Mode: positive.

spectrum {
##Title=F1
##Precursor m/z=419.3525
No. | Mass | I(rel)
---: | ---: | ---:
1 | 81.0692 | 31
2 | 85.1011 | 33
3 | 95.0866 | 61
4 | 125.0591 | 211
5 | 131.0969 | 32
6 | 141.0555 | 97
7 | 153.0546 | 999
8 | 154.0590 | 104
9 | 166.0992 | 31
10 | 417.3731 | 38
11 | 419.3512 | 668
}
Small ions: 153.0546 C8H9O3+, 125.0591 C7H9O2+. No formula scored well. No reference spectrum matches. tR 488 s.

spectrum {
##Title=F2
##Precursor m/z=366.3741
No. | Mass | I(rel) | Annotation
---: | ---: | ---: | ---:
1 | 81.0703 | 84 | C6H9+
2 | 83.0853 | 122 | C6H11+
3 | 93.0699 | 56 | C7H9+
4 | 95.0853 | 48 | C7H11+
5 | 97.1016 | 138 | C7H13+
6 | 111.1180 | 82 | 
7 | 114.0920 | 57 | C6H12NO+
8 | 123.1167 | 86 | C9H15+
9 | 135.1177 | 46 | 
10 | 139.1127 | 58 | 
11 | 139.1463 | 48 | 
12 | 153.1272 | 53 | C10H17O+
13 | 156.1394 | 51 | 
14 | 161.1350 | 42 | 
15 | 170.1531 | 45 | C10H20NO+
16 | 184.1709 | 67 | 
17 | 198.1855 | 40 | C12H24NO+
18 | 198.2174 | 39 | 
19 | 212.2034 | 39 | 
20 | 237.2238 | 43 | 
21 | 240.2296 | 43 | 
22 | 254.2496 | 50 | 
23 | 282.2750 | 64 | 
24 | 310.3124 | 58 | 
25 | 331.3361 | 94 | C24H43+ (loss of H2O + NH3)
26 | 349.3453 | 378 | C24H45O+ (loss of NH3)
27 | 350.3554 | 54 | 
28 | 366.3731 | 999 | precursor
}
Tentatively the lipid FA 24:1 amide (C24H47NO, [M+H]+). Confidence 0.58. tR 488 s.

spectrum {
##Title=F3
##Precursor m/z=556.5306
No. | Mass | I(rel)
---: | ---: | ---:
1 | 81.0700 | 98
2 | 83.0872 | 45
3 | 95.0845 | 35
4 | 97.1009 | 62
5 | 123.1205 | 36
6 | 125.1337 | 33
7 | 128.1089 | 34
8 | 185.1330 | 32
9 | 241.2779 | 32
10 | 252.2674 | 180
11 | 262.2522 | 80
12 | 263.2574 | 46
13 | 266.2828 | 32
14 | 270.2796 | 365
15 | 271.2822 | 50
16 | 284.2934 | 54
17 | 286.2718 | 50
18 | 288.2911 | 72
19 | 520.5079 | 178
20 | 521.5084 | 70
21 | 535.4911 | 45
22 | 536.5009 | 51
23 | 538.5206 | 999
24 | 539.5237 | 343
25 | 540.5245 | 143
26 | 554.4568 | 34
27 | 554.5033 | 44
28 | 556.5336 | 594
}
Neutral losses: 2 H2O to 520.5079. Small ions: 97.1009 C7H13+, 81.0700 C6H9+. No formula scored well. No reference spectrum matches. tR 489 s.

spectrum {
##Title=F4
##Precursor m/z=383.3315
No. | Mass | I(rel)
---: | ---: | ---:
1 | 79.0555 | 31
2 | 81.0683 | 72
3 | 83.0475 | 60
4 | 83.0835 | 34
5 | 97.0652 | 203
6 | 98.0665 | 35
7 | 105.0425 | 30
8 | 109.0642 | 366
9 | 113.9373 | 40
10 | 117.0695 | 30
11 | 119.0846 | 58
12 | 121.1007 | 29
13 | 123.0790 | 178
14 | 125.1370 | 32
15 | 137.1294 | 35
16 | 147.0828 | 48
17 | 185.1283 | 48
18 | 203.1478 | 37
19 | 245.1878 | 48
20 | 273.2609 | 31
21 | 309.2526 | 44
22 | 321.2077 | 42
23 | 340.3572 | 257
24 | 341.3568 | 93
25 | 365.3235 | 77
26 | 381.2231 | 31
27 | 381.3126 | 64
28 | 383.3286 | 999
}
Tentative composition C27H43O+. tR 489 s.

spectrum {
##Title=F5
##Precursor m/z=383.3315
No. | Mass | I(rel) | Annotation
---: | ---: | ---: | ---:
1 | 79.0534 | 76 | C6H7+
2 | 81.0697 | 75 | C6H9+
3 | 83.0485 | 95 | C5H7O+
4 | 95.0844 | 95 | 
5 | 97.0639 | 477 | C6H9O+
6 | 97.0996 | 40 | 
7 | 109.0642 | 631 | C7H9O+
8 | 110.1093 | 40 | 
9 | 111.1179 | 89 | 
10 | 117.0697 | 47 | C9H9+
11 | 123.0826 | 113 | 
12 | 133.1035 | 45 | 
13 | 135.1152 | 58 | 
14 | 149.1362 | 43 | 
15 | 159.1190 | 54 | 
16 | 163.1492 | 60 | 
17 | 164.1145 | 38 | 
18 | 165.1297 | 46 | 
19 | 171.1151 | 99 | 
20 | 177.1244 | 77 | 
21 | 177.1636 | 70 | C13H21+
22 | 233.1966 | 42 | 
23 | 329.3289 | 42 | 
24 | 336.8824 | 43 | 
25 | 340.3535 | 328 | 
26 | 341.3709 | 61 | 
27 | 381.3203 | 51 | 
28 | 383.3305 | 999 | precursor
}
Tentative composition C27H43O+. Likely class: Steroids and steroid derivatives. Confidence 0.57. tR 490 s.
Candidates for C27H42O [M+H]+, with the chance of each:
  CC(C)CCCC(C)C1CCC2C3=CCC4=CC(=O)CCC4(C)C3CCC21C (8%)
  CCC(C)C=CC(C)C1CCC2C3CCC4=CC(=O)CCC4(C)C3CCC12C (6%)
  C=C(CCCC(C)C)C1CCC2C3CC=C4CC(=O)CCC4(C)C3CCC12C (4%)
  CC(C)CCCC(C)C1=CCC2C3CCC4=CC(=O)CCC4(C)C3CCC12C (3%)
  none of these (79%)

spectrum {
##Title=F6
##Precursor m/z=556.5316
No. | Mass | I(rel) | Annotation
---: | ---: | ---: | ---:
1 | 95.0824 | 56 | 
2 | 109.0999 | 47 | 
3 | 124.0865 | 77 | 
4 | 135.1180 | 40 | 
5 | 165.0878 | 47 | 
6 | 175.1494 | 45 | 
7 | 209.1546 | 47 | 
8 | 212.2030 | 50 | 
9 | 240.2690 | 73 | C16H34N+
10 | 252.2703 | 160 | 
11 | 266.2882 | 48 | 
12 | 268.2643 | 44 | 
13 | 270.2808 | 239 | 
14 | 271.1595 | 52 | 
15 | 272.2570 | 45 | C16H34NO2+
16 | 282.2709 | 87 | 
17 | 284.2923 | 87 | 
18 | 286.2746 | 53 | C17H36NO2+
19 | 312.2847 | 44 | 
20 | 520.5055 | 105 | 
21 | 521.5171 | 52 | 
22 | 536.4996 | 52 | 
23 | 538.5178 | 999 | C34H68NO3+ (loss of H2O)
24 | 539.4525 | 47 | 
25 | 539.5239 | 201 | 
26 | 540.5273 | 69 | 
27 | 554.5148 | 51 | 
28 | 556.5342 | 447 | precursor
}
Likely formula C34H69NO4 ([M+H]+, ion C34H70NO4+). A better scan would help confirm this. Confidence 0.84. tR 490 s.

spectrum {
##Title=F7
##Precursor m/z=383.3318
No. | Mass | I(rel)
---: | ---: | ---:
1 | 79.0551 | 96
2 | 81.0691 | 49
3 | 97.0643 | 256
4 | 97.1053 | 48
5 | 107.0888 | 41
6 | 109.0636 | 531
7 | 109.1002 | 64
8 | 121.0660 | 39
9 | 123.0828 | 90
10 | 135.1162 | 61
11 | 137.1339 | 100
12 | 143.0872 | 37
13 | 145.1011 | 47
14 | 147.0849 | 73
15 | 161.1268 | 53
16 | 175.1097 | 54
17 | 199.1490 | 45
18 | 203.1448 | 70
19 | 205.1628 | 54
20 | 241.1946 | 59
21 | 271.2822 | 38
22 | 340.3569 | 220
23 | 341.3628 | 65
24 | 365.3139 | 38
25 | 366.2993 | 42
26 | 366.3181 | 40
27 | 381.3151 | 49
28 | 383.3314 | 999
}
Tentative composition C27H43O+. A better scan would help confirm this. tR 491 s.

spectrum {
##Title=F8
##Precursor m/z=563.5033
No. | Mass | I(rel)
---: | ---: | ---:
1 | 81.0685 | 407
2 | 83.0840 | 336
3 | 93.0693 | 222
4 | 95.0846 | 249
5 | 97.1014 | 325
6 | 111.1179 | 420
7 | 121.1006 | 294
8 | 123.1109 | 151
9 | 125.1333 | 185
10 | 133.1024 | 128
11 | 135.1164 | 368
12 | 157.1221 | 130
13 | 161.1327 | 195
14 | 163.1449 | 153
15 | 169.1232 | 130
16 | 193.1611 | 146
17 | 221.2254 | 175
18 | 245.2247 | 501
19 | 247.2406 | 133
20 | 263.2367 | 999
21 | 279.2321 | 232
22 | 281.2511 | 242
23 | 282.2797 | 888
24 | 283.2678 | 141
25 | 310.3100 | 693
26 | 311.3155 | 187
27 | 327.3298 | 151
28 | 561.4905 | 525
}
Tentative composition C36H67O4+. tR 491 s.

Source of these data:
Source: Homo sapiens
MS platform: maXis
Study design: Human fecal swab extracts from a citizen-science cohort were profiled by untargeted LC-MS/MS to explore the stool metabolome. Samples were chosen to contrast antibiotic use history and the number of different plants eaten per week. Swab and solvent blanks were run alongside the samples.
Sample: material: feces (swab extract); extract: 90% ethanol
Project: AMG 500 09202016
